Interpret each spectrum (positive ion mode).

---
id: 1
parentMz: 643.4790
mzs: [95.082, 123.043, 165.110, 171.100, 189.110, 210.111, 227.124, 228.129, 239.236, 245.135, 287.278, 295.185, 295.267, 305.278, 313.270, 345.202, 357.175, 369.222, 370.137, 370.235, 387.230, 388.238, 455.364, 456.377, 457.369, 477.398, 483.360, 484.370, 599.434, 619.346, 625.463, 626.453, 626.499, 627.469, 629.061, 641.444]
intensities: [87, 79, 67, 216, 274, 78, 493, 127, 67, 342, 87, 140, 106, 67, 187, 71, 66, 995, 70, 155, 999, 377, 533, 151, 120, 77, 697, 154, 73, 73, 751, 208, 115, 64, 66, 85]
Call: Tentative composition C36H67O9+. A better scan would help confirm this. Some main peaks are unassigned, so the spectrum may be mixed. Retention time: 8.1 min.

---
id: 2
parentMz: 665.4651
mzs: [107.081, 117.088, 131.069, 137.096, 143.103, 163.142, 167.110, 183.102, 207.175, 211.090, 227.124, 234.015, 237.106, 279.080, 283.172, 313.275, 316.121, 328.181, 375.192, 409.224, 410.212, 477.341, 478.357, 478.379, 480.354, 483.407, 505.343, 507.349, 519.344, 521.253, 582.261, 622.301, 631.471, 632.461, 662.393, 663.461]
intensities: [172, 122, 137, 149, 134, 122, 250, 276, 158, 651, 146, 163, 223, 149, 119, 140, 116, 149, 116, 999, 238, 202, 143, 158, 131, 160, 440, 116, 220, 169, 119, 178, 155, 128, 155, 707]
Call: Tentative composition C36H66NaO9+. This ion alone may not settle the call. Retention time: 8.1 min.

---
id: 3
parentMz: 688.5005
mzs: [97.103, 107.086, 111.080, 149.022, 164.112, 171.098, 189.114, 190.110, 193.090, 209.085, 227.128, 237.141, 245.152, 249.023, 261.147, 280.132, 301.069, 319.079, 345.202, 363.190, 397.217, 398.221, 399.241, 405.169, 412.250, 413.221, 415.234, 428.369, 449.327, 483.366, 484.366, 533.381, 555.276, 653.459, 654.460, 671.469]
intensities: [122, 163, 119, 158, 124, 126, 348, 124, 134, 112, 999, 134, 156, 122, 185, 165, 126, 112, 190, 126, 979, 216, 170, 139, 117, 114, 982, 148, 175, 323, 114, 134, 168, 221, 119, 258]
ion: [null, "C8H11+", "C7H11O+", "C8H5O3+", null, null, "C12H15NO+•", null, null, null, "C12H19O4+", null, "C16H21O2+", "C8H9O9+", "C16H21O3+", "C18H18NO2+", null, null, null, null, null, null, null, null, null, null, "C21H35O8+", null, null, "C28H51O6+", "C27H50NO6+", null, null, "C37H65O9+ (loss of H2O + NH3)", "C36H64NO9+ (loss of CH6O)", "C37H67O10+ (loss of NH3)"]
Call: Composition C37H70NO10+; not identified further. A better scan would help confirm this. Retention time: 8.1 min.

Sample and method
Organism or sample type: Homo sapiens
MS platform: maXis
Preparation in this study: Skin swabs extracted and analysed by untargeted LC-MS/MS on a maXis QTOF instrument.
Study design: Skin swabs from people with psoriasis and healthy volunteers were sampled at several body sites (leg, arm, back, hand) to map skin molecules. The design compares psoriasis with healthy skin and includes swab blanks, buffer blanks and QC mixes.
Clinical group: psoriasis
Material: skin swab
Dataset: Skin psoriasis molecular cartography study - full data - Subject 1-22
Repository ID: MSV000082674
